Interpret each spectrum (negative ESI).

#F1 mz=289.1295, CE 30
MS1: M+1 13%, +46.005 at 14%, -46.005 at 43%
{"mass_to_charge": [57.034, 59.014, 59.985, 87.009, 97.066, 101.024, 228.990, 248.996, 268.982, 289.129], "rel_int": [66, 67, 41, 46, 79, 39, 92, 100, 35, 83], "annotation": ["C3H5O-", "C2H3O2-", "", "C3H3O3-", "C6H9O-", "C4H5O3-", "", "", "", "precursor"]}
Which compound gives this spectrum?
Best ion formula, uncertain: C13H21O7-. The call may need more than this one scan. Confidence 0.81. tR 1.4 min.

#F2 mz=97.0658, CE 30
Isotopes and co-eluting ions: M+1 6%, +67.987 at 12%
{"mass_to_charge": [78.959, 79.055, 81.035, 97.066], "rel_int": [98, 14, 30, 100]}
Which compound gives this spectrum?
Ion formula C6H9O-; adduct and structure open. tR 1.7 min.

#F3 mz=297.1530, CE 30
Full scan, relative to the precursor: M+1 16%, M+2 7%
{"mass_to_charge": [149.009, 183.012, 184.019, 216.009, 264.985, 281.016, 297.153], "rel_int": [3, 8, 2, 1, 2, 1, 100], "annotation": ["", "C8H7O3S-", "", "", "", "", "precursor"]}
What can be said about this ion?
Tentatively 4-decan-3-ylbenzenesulfonic acid, CCCCCCCC(CC)c1ccc(S(=O)(=O)O)cc1 or a related isomer (C16H26O3S, [M-H]-). Likely class: Benzene and substituted derivatives. Confidence 0.51. tR 1.3 min.
Possible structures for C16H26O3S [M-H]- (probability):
0.08 4-decan-3-ylbenzenesulfonic acid, CCCCCCCC(CC)c1ccc(S(=O)(=O)O)cc1
0.03 4-decan-2-ylbenzenesulfonic acid, CCCCCCCCC(C)c1ccc(S(=O)(=O)O)cc1
0.89 not listed

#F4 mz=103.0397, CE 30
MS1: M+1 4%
{"mass_to_charge": [67.857, 71.420, 73.029, 103.040], "rel_int": [4, 4, 100, 7], "annotation": ["", "", "C3H5O2- (CH2O lost)", "precursor"]}
Identity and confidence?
Ion formula C4H7O3-; adduct and structure open. A better scan would help confirm this. Confidence 0.96. tR 1.7 min.

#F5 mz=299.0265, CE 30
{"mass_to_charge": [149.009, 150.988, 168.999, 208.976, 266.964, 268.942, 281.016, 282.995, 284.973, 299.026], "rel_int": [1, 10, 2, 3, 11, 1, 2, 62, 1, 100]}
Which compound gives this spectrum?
Candidate ion formulas, none certain: C8H11O12- (score 0.66, explains 69%); C10H11N4O3S2- (score 0.22, explains 77%). Top candidate: [M-H]- of C8H12O12. If C8H11O12-: main product ions: 282.995 C7H7O12-, 208.976 CH5O12-, 150.988 C3H3O7-. tR 1.3 min.

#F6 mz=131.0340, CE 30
{"mass_to_charge": [69.034, 85.066, 87.045, 113.023, 131.035], "rel_int": [19, 66, 100, 11, 10], "annotation": ["C4H5O- (CH2O3 lost)", "", "C4H7O2- (CO2 lost)", "C5H5O3- (H2O lost)", "precursor"]}
Identity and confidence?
[M-H]- of C5H8O4; best candidate, uncertain: Glutaric acid, O=C(O)CCCC(=O)O. Confidence 0.63. The spectrum may be mixed. tR 1.7 min.
Possible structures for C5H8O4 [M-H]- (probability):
0.63 Glutaric acid, O=C(O)CCCC(=O)O
0.04 Methylsuccinic acid, CC(CC(=O)O)C(=O)O
0.03 2-hydroxy-2-methyl-3-oxobutanoic acid, CC(=O)C(C)(O)C(=O)O
0.30 not listed

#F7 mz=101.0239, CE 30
{"mass_to_charge": [56.635, 57.034], "rel_int": [5, 100], "annotation": ["", "C3H5O- (CO2 lost)"]}
Best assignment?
Ion C4H5O3-, likely [M-H]- of C4H6O3; structure open. A better scan would help confirm this. Confidence 0.84. The spectrum may be mixed. tR 1.7 min.
Possible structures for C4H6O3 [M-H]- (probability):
0.29 Acetoacetic acid, CC(=O)CC(=O)O
0.07 Succinic acid semialdehyde, O=CCCC(=O)O
0.07 buta-1,3-diene-1,1,4-triol, OC=CC=C(O)O
0.57 not listed

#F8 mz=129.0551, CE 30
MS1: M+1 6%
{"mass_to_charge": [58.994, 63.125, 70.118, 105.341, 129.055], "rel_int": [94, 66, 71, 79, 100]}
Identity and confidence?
Ion formula C6H9O3-; adduct and structure open. A better scan would help confirm this. Some main peaks are unassigned, so the spectrum may be mixed. tR 1.4 min.

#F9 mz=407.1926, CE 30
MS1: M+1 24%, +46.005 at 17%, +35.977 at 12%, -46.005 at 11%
{"mass_to_charge": [57.034, 87.008, 95.050, 99.045, 113.060, 208.167, 209.812, 269.188, 407.192], "rel_int": [51, 81, 33, 21, 37, 19, 41, 20, 100], "annotation": ["C3H5O-", "C3H3O3-", "C6H7O-", "C5H7O2-", "C6H9O2-", "", "", "", "precursor"]}
Which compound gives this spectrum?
Best ion formula, uncertain: C18H31O10-. Confidence 0.80. tR 1.4 min.

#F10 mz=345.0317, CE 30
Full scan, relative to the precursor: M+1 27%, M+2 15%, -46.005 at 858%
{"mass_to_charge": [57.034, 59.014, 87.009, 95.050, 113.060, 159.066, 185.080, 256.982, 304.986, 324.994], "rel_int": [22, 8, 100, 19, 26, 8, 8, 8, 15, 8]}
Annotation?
Candidate ion formulas, none certain: C10H9N4O10- (score 0.48, explains 73%). tR 1.3 min.

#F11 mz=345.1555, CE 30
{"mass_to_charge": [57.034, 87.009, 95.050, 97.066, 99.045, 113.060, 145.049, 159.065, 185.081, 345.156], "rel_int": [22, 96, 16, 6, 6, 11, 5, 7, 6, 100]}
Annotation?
Candidate ion formulas, none certain: C16H25O8- (score 0.84, explains 86%). If C16H25O8-: fragment formulas: 185.081 C9H13O4-, 159.065 C7H11O4-, 145.049 C6H9O4-, 113.060 C6H9O2-, 99.045 C5H7O2-, 97.066 C6H9O-, 95.050 C6H7O-, 87.009 C3H3O3-, 57.034 C3H5O-. The spectrum may be mixed. tR 1.3 min.

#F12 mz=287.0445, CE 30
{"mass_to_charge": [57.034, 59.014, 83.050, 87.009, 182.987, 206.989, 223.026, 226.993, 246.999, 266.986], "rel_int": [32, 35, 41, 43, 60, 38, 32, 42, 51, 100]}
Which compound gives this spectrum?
Mass differences fit CH2O2 + H2O to 223.026. The spectrum may be mixed. tR 1.3 min.

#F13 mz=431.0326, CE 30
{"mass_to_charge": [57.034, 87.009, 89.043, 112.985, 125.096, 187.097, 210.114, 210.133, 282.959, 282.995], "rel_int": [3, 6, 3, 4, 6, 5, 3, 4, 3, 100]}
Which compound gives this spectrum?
Candidate ion formulas, none certain: C14H15N4O8S2- (score 0.26, explains 78%). The spectrum may be mixed. tR 1.3 min.

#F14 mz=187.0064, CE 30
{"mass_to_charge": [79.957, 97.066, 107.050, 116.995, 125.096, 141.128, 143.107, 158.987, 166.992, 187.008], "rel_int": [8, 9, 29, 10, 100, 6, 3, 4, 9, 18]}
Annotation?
Ion C7H7O4S-, likely [M-H]- of C7H8O4S; structure open. The spectrum may be mixed. tR 1.4 min.

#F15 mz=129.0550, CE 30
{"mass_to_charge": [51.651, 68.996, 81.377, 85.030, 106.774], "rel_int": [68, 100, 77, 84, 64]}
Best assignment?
Best ion formula, uncertain: C6H9O3-. A better scan would help confirm this. Some main peaks are unassigned, so the spectrum may be mixed. tR 1.6 min.

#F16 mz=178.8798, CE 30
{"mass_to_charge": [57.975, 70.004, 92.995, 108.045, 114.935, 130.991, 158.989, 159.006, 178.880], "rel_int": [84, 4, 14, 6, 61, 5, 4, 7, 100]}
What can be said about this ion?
Likely inorganic or metal-containing ion. Confidence 0.80. tR 1.4 min.

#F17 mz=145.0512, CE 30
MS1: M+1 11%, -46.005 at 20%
{"mass_to_charge": [104.995, 117.056, 126.033, 145.051], "rel_int": [1, 1, 1, 100], "annotation": ["", "C5H9O3- (CO lost)", "", "precursor"]}
Best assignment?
Best ion formula, uncertain: C6H9O4-. Confidence 0.72. tR 1.3 min.

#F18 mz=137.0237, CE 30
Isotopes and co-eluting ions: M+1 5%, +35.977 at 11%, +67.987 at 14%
{"mass_to_charge": [78.959, 80.903, 84.898, 93.034, 137.024], "rel_int": [3, 2, 2, 100, 18], "annotation": ["", "", "", "C6H5O- (CO2 lost)", "precursor"]}
What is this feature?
Ion C7H5O3-, likely [M-H]- of C7H6O3; structure open. Confidence 0.85. tR 1.5 min.
Possible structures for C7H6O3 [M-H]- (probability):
0.32 Salicylic acid, O=C(O)c1ccccc1O
0.04 4-Hydroxybenzoic acid, O=C(O)c1ccc(O)cc1
0.64 not listed

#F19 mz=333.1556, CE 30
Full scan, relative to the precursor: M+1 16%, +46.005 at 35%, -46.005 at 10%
{"mass_to_charge": [57.034, 87.009, 95.050, 97.066, 99.045, 113.060, 229.010, 264.990, 312.992, 333.154], "rel_int": [69, 50, 42, 27, 24, 43, 24, 17, 24, 100], "annotation": ["C3H5O-", "C3H3O3-", "C6H7O-", "C6H9O-", "C5H7O2-", "C6H9O2-", "", "", "", "precursor"]}
What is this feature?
Best ion formula, uncertain: C15H25O8-. The call may need more than this one scan. Confidence 0.73. tR 1.4 min.

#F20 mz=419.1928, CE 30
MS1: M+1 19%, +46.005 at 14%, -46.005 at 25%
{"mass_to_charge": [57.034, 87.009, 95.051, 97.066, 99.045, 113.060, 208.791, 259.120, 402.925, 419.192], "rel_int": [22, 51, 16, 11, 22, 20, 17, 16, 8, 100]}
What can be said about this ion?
Candidate ion formulas, none certain: C19H31O10- (score 0.63, explains 60%); C20H27N4O6- (score 0.13, explains 67%). If C19H31O10-: fragment formulas: 259.120 C12H19O6-, 113.060 C6H9O2-, 99.045 C5H7O2-, 97.066 C6H9O-, 95.051 C6H7O-, 87.009 C3H3O3-, 57.034 C3H5O-. tR 1.4 min.

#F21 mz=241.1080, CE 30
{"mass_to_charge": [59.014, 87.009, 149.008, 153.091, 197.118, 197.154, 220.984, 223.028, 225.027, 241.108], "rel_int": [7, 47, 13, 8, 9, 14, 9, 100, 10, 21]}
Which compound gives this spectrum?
Best ion formula, uncertain: C12H17O5-. This ion alone may not settle the call. Some main peaks are unassigned, so the spectrum may be mixed. The spectrum may be mixed. tR 1.4 min.

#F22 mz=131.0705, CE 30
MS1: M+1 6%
{"mass_to_charge": [51.488, 54.577, 65.345, 85.066, 88.705, 124.313, 131.070], "rel_int": [15, 16, 18, 83, 17, 17, 100], "annotation": ["", "", "", "C5H9O- (CH2O2 lost)", "", "", "precursor"]}
Identity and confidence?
Ion formula C6H11O3-; adduct and structure open. A better scan would help confirm this. Confidence 0.98. tR 1.6 min.

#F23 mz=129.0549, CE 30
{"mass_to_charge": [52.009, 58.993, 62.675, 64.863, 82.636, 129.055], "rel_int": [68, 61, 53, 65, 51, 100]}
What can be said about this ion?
Ion formula C6H9O3-; adduct and structure open. A better scan would help confirm this. Some main peaks are unassigned, so the spectrum may be mixed. tR 1.5 min.

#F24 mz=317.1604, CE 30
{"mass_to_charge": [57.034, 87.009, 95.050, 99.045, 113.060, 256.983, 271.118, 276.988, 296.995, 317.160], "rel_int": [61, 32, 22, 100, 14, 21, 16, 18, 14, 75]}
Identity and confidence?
Candidate ion formulas, none certain: C15H25O7- (score 0.71, explains 59%). If C15H25O7-: main product ions: 271.118 C13H19O6-, 113.060 C6H9O2-, 99.045 C5H7O2-, 95.050 C6H7O-, 87.009 C3H3O3-, 57.034 C3H5O-. The spectrum may be mixed. tR 1.4 min.

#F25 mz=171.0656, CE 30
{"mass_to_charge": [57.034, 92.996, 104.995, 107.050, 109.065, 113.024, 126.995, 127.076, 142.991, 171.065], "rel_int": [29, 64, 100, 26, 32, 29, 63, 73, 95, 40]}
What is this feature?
Mass differences fit CO2 to 127.076. The spectrum may be mixed. tR 1.5 min.

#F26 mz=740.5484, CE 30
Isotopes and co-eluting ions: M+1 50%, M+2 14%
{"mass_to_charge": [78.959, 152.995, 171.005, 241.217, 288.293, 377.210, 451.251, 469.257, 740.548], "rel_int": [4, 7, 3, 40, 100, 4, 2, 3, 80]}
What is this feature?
Candidate ion formulas, none certain: C38H79NO10P- (score 0.19, explains 100%). tR 1.4 min.

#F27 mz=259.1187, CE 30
{"mass_to_charge": [59.014, 87.009, 111.081, 154.992, 174.998, 212.190, 218.986, 230.987, 238.994, 259.119], "rel_int": [79, 96, 14, 33, 29, 17, 20, 17, 28, 100], "annotation": ["C2H3O2-", "C3H3O3-", "C7H11O-", "", "", "", "", "", "", "precursor"]}
Annotation?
Best ion formula, uncertain: C12H19O6-. Confidence 0.82. The spectrum may be mixed. tR 1.4 min.

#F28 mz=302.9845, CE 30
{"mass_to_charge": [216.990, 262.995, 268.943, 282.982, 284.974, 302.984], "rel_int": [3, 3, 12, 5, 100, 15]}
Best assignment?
Likely inorganic or metal-containing ion. Confidence 0.80. The spectrum may be mixed. tR 1.4 min.

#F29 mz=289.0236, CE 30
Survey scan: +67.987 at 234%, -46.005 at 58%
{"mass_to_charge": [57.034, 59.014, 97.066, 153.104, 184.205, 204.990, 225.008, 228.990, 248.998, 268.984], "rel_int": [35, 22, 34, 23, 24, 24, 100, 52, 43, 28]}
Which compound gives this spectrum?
Mass differences fit CH2O2 + H2O to 225.008. tR 1.5 min.

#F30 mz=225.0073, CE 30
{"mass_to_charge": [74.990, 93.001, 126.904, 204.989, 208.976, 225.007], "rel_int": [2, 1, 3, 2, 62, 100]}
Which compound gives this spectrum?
Candidate ion formulas, none certain: C6H9O7S- (score 0.83, explains 80%). Top candidate: [M-H]- of C6H10O7S. tR 1.5 min.

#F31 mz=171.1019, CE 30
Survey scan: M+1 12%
{"mass_to_charge": [73.030, 92.996, 104.996, 111.081, 127.112, 134.864, 136.862, 142.992, 153.091, 171.102], "rel_int": [30, 25, 35, 42, 32, 25, 30, 32, 61, 100], "annotation": ["C3H5O2- (C6H10O lost)", "", "", "C7H11O- (C2H4O2 lost)", "C8H15O- (CO2 lost)", "", "", "", "C9H13O2- (H2O lost)", "precursor"]}
Annotation?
Best ion formula, uncertain: C9H15O3-. Confidence 0.86. tR 1.3 min.

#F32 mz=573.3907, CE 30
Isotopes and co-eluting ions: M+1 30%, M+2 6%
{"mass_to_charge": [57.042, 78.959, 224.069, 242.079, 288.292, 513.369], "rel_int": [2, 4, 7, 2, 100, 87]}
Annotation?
Mass differences fit C2H4O2 to 513.369. Candidate ion formulas, none certain: C31H58O7P- (score 0.69, explains 95%); C33H53N2O6- (score 0.20, explains 88%). Top candidate: [M-H]- of C31H59O7P. If C31H58O7P-: fragments: 513.369 C29H54O5P-, 78.959 O3P-. tR 1.5 min.

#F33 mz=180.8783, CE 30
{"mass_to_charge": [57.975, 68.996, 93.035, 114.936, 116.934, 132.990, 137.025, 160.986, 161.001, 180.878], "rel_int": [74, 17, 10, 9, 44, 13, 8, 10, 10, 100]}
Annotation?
Likely inorganic or metal-containing ion. Confidence 0.80. tR 1.4 min.

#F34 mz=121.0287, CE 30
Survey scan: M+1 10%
{"mass_to_charge": [70.994, 93.034, 108.022, 121.029], "rel_int": [2, 2, 2, 100], "annotation": ["", "C6H5O- (CO lost)", "", "precursor"]}
Which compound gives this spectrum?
Ion C7H5O2-, likely [M-H]- of C7H6O2; structure open. Confidence 0.80. tR 1.3 min.
Possible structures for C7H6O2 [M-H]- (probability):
0.30 2-Hydroxybenzaldehyde, O=Cc1ccccc1O
0.12 3-Hydroxybenzaldehyde, O=Cc1cccc(O)c1
0.58 not listed

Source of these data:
Acquired on: Thermo Q Exactive HF hybrid Orbitrap
Study design: HEK293T cells transfected with GFP or SCCPDH-Myc were treated with DMSO or the CF corrector VX-445 to probe the off-target SCCPDH. Untargeted metabolomics tests whether SCCPDH overexpression alters amino acid metabolism and whether VX-445 gives opposite changes.
This injection: run type: pooled QC; chromatography: HILIC; XBridge BEH Amide (100 x 2.1mm,2.5um); material: HEK cells
Project: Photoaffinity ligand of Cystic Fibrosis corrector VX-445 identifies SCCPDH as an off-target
